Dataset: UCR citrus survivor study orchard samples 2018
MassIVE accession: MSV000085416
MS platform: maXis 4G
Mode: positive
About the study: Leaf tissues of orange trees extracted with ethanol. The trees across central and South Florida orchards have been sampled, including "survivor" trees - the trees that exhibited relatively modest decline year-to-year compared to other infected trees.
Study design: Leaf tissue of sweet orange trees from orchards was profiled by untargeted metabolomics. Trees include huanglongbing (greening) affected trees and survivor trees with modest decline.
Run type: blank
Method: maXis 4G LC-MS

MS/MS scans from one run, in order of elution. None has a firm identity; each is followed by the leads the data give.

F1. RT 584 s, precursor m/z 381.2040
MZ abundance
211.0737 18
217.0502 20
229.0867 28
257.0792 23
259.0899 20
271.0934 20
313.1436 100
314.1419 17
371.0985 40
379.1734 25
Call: Best ion formula, uncertain: C22H30NaO4+. Much of the strong signal is not assigned to this ion.

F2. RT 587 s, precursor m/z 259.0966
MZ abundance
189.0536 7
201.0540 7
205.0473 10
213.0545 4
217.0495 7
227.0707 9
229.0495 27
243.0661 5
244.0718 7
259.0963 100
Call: Likely formula C15H14O4 ([M+H]+, ion C15H15O4+). Likely class: Coumarins and derivatives. Confidence 0.90.
Assigned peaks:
  259.0963 C15H15O4+ precursor
  243.0661 C14H11O4+ (loss of CH4)
  229.0495 C13H9O4+ (loss of C2H6)
  227.0707 C14H11O3+ (loss of CH4O)
  217.0495 C12H9O4+ (loss of C3H6)
  213.0545 C13H9O3+ (loss of C2H6O)
  201.0540 C12H9O3+ (loss of C3H6O)
Chance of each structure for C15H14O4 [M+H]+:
  Xanthoxyletin, COc1c2c(cc3oc(=O)ccc13)OC(C)(C)C=C2, p=24%
  5-Methoxyseselin, COc1cc2c(c3oc(=O)ccc13)C=CC(C)(C)O2, p=7%
  none of these, p=69%

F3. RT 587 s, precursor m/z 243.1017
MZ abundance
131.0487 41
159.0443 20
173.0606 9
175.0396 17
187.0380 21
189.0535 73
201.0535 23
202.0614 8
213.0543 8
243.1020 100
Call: The ion is C15H15O3+. A better scan would help confirm this.

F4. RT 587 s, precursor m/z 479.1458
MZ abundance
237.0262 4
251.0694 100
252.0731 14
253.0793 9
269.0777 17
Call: The ion is C28H24NaO6+. A better scan would help confirm this. Confidence 0.95.
Assigned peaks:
  269.0777 C14H14NaO4+

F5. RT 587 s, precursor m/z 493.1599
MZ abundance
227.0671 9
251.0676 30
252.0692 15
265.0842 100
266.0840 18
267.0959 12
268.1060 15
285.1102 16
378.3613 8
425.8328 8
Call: Likely formula C29H26O6 ([M+Na]+, ion C29H26NaO6+). A better scan would help confirm this. Confidence 0.70.
Assigned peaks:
  285.1102 C15H18NaO4+
  268.1060 C15H17NaO3+•
  265.0842 C15H14NaO3+
  251.0676 C14H12NaO3+
  227.0671 C12H12NaO3+

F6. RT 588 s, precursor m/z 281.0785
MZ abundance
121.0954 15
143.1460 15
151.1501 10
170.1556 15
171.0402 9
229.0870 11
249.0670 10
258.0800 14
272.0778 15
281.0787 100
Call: Best ion formula, uncertain: C15H14NaO4+. A better scan would help confirm this.

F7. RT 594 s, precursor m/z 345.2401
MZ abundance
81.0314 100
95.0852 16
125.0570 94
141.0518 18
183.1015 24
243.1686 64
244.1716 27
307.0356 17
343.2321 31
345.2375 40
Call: Best ion formula, uncertain: C20H34NaO3+.

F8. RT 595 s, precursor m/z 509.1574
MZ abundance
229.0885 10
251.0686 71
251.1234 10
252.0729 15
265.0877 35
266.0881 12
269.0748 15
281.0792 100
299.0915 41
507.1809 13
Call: Likely metal adduct ion. Confidence 0.55.

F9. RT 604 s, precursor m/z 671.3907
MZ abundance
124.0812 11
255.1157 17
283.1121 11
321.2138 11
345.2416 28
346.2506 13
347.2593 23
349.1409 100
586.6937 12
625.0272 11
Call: [M+H]+ of C38H50N6O5; a weak lead is COc1ncc(C23CCC(CN(C(=O)C4CCC(OC(=O)N5CC(O)C5)CC4)c4cc(-c5cnn(C(C)C)c5)ccn4)(CC2)CC3)cc1C or something close to it. A better scan would help confirm this. Confidence 0.51.
Assigned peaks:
  349.1409 C18H17N6O2+
  347.2593 C22H35O3+
  321.2138 C13H29N4O5+
  283.1121 C21H15O+

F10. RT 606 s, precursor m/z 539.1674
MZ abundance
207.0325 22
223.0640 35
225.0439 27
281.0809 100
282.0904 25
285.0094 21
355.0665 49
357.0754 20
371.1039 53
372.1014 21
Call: Best ion formula, uncertain: C30H28NaO8+. A better scan would help confirm this.

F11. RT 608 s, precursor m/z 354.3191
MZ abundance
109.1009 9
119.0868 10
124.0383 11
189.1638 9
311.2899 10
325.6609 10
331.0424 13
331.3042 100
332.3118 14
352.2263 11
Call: Fragments with one fitting formula: 109.1009 C8H13+.

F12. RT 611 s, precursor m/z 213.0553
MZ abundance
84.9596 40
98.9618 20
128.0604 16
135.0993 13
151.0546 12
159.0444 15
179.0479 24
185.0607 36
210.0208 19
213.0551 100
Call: Best ion formula, uncertain: C13H9O3+. A better scan would help confirm this.

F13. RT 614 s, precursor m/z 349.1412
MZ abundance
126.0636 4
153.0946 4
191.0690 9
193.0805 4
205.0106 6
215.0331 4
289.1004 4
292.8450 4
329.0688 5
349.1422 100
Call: Best ion formula, uncertain: C20H22NaO4+. A better scan would help confirm this.

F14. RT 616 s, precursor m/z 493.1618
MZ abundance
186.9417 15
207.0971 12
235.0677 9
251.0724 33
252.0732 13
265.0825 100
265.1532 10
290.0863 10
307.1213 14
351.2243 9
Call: Candidate ion formulas, none certain: C21H30N2NaO8S+, score 0.12.

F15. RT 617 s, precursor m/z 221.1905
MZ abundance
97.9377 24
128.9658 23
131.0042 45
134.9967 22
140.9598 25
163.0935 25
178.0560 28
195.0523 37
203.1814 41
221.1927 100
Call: No annotation.

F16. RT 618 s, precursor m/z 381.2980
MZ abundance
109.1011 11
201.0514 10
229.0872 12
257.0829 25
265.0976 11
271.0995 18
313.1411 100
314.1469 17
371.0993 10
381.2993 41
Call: The ion is C21H42NaO4+. Another ion of the same compound would help confirm this. Much of the strong signal is not assigned to this ion.

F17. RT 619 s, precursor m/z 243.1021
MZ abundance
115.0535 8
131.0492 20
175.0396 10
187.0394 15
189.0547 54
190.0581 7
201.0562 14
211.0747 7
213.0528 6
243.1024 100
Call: The ion is C15H15O3+. A better scan would help confirm this. Confidence 0.95.
Assigned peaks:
  243.1024 C15H15O3+ precursor
  211.0747 C14H11O2+ (loss of CH4O)
  189.0547 C11H9O3+ (loss of C4H6)
  187.0394 C11H7O3+ (loss of C4H8)
  175.0396 C10H7O3+ (loss of C5H8)
  131.0492 C9H7O+
  115.0535 C9H7+

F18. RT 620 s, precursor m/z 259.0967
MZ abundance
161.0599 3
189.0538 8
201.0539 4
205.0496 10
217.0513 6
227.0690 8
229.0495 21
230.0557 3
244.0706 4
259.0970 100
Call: No confident match or formula.

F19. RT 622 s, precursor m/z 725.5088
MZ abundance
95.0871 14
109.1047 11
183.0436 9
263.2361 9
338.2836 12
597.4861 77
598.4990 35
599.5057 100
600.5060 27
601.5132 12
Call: Best ion formula, uncertain: C41H74O8P+. Confidence 0.57.
Assigned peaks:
  599.5057 C39H67O4+
  598.4990 C39H66O4+•
  263.2361 C18H31O+
  183.0436 C12H7O2+

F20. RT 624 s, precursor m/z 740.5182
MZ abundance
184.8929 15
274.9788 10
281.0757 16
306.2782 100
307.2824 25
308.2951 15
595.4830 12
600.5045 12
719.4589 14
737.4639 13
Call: [M+H]+ of C41H74NO8P; a weak lead is LNAPE 18:2/N-18:2, CCCCCC=CCC=CCCCCCCCC(=O)NCCOP(=O)(O)OCC(O)COC(=O)CCCCCCCC=CCC=CCCCCC or something close to it. A better scan would help confirm this. Confidence 0.64.
Assigned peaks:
  595.4830 C36H68O4P+
  308.2951 C20H38NO+
  306.2782 C20H36NO+
Chance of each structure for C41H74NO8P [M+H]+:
  LNAPE 18:2/N-18:2, CCCCCC=CCC=CCCCCCCCC(=O)NCCOP(=O)(O)OCC(O)COC(=O)CCCCCCCC=CCC=CCCCCC, p=17%
  CCCCCC=CCC=CCCCCCCCC(=O)NCCOP(=O)(O)OCC(O)COC(=O)CCCCCCCC=CC=CCCCCCC, p=13%
  none of these, p=70%

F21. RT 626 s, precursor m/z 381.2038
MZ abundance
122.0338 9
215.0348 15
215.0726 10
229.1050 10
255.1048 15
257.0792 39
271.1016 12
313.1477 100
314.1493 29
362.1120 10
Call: Best ion formula, uncertain: C22H30NaO4+. Much of the strong signal is not assigned to this ion.

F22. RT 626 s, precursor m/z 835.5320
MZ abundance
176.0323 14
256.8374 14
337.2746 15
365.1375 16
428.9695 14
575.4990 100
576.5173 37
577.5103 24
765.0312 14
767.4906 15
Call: Likely formula C43H79O13P ([M+H]+, ion C43H80O13P+). Likely class: Glycerophospholipids. Confidence 0.80.
Assigned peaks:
  767.4906 C42H72O10P+ (loss of CH8O3)
  337.2746 C21H37O3+

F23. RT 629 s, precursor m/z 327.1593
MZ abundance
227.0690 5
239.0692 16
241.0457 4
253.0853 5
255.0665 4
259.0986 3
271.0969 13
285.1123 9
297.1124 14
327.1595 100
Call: The ion is C20H23O4+. A better scan would help confirm this.

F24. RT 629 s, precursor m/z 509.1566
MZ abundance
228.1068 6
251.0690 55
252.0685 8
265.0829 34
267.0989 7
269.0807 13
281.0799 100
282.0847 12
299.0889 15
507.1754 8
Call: Likely metal adduct ion. Confidence 0.57.

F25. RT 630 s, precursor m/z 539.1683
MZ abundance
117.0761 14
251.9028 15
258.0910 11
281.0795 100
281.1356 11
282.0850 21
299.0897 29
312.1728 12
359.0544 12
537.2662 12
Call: Best ion formula, uncertain: C30H28NaO8+.

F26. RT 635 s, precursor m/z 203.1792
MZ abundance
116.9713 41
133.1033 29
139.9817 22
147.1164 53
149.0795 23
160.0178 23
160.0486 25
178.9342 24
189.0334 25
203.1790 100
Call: Best ion formula, uncertain: C15H23+. Much of the strong signal is not assigned to this ion.

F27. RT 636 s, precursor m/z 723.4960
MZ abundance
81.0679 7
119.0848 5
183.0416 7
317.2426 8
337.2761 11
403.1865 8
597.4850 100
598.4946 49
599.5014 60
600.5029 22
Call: Likely formula C41H71O8P ([M+H]+, ion C41H72O8P+). Likely class: Glycerophospholipids. Confidence 0.86.
Assigned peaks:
  599.5014 C39H67O4+
  598.4946 C39H66O4+•
  403.1865 C19H32O7P+
  183.0416 C5H12O5P+
  119.0848 C9H11+
Chance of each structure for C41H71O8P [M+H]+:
  CCC=CCC=CCC=CCCCCCCCC(=O)OC(COC(=O)CCCCCCCC=CCC=CCCCCC)COP(=O)(O)OCC, p=30%
  none of these, p=70%

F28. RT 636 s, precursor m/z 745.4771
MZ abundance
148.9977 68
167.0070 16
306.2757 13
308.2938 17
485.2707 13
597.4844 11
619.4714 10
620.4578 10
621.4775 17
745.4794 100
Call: Likely formula C41H71O8P ([M+Na]+, ion C41H71NaO8P+). Another ion of the same compound would help confirm this. Confidence 0.84.
Assigned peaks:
  745.4794 C41H71NaO8P+ precursor
  597.4844 C37H66NaO4+
  148.9977 C2H7NaO4P+

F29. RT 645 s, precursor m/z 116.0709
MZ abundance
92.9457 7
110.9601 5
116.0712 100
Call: Best ion formula, uncertain: C5H10NO2+. A better scan would help confirm this.

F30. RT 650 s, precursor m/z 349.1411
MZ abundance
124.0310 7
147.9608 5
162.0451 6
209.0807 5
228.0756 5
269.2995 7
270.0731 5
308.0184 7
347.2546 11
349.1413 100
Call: The ion is C20H22NaO4+. Another ion of the same compound would help confirm this.
